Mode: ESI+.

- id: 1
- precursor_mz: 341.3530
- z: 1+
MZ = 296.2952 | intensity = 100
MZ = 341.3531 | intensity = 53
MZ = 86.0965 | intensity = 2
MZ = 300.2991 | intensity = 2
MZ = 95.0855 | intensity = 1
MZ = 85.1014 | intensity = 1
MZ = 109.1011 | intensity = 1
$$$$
[M+H]+ of C21H44N2O; probably N-[3-(dimethylamino)propyl]hexadecanamide, CCCCCCCCCCCCCCCC(=O)NCCCN(C)C or a near isomer. RT 13.1 min.
Possible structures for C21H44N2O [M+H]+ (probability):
  N-[3-(dimethylamino)propyl]hexadecanamide, CCCCCCCCCCCCCCCC(=O)NCCCN(C)C: 0.70
  other: 0.30
Peaks:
  296.2952: C19H38NO+ (C2H7N lost)
  341.3531: C21H45N2O+ (precursor)

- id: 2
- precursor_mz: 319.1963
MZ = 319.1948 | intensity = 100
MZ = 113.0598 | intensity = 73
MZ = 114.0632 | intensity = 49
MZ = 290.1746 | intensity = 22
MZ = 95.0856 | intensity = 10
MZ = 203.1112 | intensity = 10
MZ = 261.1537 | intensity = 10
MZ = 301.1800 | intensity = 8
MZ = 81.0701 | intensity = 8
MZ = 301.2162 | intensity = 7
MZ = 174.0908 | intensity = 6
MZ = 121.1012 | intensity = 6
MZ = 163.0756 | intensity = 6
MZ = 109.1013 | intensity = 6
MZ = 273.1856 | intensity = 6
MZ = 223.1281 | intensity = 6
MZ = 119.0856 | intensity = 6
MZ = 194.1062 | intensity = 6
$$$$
Small ions: 119.0856 C9H11+, 113.0598 C6H9O2+, 109.1013 C8H13+, 95.0856 C7H11+, 81.0701 C6H9+. RT 9.1 min.

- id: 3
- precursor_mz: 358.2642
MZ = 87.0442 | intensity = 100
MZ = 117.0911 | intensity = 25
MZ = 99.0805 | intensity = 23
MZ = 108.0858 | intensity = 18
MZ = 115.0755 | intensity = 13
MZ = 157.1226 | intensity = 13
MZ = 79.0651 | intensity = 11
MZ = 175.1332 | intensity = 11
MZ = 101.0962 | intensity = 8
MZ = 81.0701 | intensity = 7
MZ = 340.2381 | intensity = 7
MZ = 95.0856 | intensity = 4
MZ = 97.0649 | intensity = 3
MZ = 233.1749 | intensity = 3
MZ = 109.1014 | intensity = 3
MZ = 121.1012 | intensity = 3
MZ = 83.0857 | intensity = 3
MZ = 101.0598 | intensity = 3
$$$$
Small ions: 157.1226 C9H17O2+, 117.0911 C6H13O2+, 115.0755 C6H11O2+, 101.0962 C6H13O+, 99.0805 C6H11O+, 87.0442 C4H7O2+, 81.0701 C6H9+. RT 9.8 min.

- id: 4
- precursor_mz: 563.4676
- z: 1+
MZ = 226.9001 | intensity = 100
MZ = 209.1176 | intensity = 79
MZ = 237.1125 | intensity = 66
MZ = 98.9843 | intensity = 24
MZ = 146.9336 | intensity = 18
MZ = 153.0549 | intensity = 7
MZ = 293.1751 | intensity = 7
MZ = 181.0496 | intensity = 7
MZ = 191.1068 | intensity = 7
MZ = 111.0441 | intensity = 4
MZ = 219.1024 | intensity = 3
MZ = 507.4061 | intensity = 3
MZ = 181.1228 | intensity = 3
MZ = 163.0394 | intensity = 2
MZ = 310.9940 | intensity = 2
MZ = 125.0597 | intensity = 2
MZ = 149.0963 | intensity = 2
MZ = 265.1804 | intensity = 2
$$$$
C35H63O5+; most likely C35H62O5 as [M+H]+. No structure assigned. RT 12.0 min.
Peaks:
  153.0549: C8H9O3+
  181.0496: C9H9O4+
  191.1068: C12H15O2+
  209.1176: C12H17O3+
  237.1125: C13H17O4+
  293.1751: C17H25O4+

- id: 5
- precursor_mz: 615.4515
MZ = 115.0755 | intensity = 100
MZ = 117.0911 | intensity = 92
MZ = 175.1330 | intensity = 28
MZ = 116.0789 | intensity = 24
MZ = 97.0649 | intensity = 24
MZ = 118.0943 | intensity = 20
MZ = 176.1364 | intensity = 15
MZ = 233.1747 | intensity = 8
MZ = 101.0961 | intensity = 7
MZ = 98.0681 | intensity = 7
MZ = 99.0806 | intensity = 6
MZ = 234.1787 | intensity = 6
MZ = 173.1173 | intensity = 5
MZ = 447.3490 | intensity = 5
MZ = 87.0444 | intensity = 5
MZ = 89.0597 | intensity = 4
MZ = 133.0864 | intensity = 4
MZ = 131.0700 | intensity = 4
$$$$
C30H64NO11+; most likely C30H60O11 as [M+NH4]+. No structure assigned. The selected precursor is its M+1 isotope peak. RT 9.3 min.

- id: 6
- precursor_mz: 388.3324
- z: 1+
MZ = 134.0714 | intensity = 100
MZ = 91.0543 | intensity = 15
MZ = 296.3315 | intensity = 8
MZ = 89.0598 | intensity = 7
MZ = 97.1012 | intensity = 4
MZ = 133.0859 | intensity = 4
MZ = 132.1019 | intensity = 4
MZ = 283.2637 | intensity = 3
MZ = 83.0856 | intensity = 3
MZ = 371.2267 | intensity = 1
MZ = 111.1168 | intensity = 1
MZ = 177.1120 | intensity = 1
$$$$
Candidate ion formulas, none certain: C24H42N3O+ 0.79. If right, neutral C24H41N3O, [M+H]+. Under C24H42N3O+: main product ions: 134.0714 C7H8N3+, 97.1012 C7H13+, 91.0543 C7H7+. RT 12.9 min.

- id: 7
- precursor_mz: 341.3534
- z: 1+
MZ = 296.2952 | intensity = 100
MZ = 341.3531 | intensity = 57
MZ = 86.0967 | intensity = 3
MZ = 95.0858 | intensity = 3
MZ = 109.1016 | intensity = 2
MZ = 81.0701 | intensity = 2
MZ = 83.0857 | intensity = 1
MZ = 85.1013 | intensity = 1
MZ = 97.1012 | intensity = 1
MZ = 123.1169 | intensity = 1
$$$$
[M+H]+ of C21H44N2O; a weak lead is N-[3-(dimethylamino)propyl]hexadecanamide, CCCCCCCCCCCCCCCC(=O)NCCCN(C)C or something close to it. Class: Fatty Acyls. RT 11.8 min.
Possible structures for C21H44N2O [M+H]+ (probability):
  N-[3-(dimethylamino)propyl]hexadecanamide, CCCCCCCCCCCCCCCC(=O)NCCCN(C)C: 0.70
  other: 0.30
Peaks:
  296.2952: C19H38NO+ (C2H7N lost)
  341.3531: C21H45N2O+ (precursor)

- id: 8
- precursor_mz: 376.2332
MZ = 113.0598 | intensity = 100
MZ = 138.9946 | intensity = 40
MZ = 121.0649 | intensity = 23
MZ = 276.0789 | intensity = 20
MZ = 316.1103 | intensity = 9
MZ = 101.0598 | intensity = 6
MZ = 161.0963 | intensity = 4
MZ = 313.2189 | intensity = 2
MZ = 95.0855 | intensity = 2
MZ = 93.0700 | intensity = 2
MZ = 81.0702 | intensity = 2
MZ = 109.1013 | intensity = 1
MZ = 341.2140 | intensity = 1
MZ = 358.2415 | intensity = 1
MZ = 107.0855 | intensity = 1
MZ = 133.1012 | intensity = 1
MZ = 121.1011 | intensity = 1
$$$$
Ion formula probably C18H34NO7+. Another ion of the same compound would help confirm this. RT 9.8 min.
Peaks:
  101.0598: C5H9O2+
  113.0598: C6H9O2+
  121.0649: C8H9O+

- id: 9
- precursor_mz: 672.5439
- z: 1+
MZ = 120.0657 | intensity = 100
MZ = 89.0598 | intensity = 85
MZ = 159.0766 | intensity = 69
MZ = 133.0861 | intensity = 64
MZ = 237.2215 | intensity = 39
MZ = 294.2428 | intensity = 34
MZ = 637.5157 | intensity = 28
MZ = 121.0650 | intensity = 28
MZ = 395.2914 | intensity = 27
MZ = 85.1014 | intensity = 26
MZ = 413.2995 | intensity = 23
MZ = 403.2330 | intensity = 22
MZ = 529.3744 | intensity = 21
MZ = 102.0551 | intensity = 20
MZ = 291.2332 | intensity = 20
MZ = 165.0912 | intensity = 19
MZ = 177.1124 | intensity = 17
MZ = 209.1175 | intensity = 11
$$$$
Small ions: 165.0912 C10H13O2+, 159.0766 C6H11N2O3+, 121.0650 C8H9O+, 120.0657 C4H10NO3+, 102.0551 C4H8NO2+, 89.0598 C4H9O2+, 85.1014 C6H13+. Possible markers: 89.0598 (polyethylene glycol unit). RT 12.6 min.

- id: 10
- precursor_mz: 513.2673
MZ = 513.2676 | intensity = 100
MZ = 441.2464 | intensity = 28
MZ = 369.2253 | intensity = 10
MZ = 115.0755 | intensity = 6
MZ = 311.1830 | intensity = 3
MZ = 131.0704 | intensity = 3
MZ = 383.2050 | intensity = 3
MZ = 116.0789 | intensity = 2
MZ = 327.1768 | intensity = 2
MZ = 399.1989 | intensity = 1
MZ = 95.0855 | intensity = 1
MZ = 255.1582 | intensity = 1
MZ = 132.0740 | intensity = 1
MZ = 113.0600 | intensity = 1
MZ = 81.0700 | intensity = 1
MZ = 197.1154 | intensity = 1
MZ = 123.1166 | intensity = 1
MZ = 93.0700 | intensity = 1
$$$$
Ion formula probably C24H42NaO10+. Another ion of the same compound would help confirm this. RT 9.4 min.
Peaks:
  95.0855: C7H11+
  115.0755: C6H11O2+
  131.0704: C6H11O3+
  311.1830: C15H28NaO5+
  369.2253: C18H34NaO6+
  383.2050: C18H32NaO7+
  399.1989: C18H32NaO8+
  441.2464: C21H38NaO8+ (C3H4O2 lost)
  513.2676: C24H42NaO10+ (precursor)

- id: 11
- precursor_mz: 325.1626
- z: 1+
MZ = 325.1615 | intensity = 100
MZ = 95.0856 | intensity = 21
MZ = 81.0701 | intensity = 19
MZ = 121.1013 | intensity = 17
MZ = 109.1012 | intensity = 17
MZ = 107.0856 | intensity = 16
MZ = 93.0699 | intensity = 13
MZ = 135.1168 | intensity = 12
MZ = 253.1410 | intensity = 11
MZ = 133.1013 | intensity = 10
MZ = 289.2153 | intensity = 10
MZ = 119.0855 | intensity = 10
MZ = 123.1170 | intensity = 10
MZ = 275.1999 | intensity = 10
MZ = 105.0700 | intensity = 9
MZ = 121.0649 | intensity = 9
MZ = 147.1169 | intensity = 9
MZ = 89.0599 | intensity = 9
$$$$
Ion formula probably C15H26NaO6+. Another ion of the same compound would help confirm this. RT 9.5 min.
Peaks:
  81.0701: C6H9+
  89.0599: C4H9O2+
  93.0699: C7H9+
  95.0856: C7H11+
  105.0700: C8H9+
  107.0856: C8H11+
  109.1012: C8H13+
  119.0855: C9H11+
  121.0649: C8H9O+
  121.1013: C9H13+
  123.1170: C9H15+
  135.1168: C10H15+
  147.1169: C11H15+
  253.1410: C12H22NaO4+ (C3H4O2 lost)
  325.1615: C15H26NaO6+ (precursor)

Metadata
Source given for the study: environmental samples
Mass spectrometer: Q Exactive
Run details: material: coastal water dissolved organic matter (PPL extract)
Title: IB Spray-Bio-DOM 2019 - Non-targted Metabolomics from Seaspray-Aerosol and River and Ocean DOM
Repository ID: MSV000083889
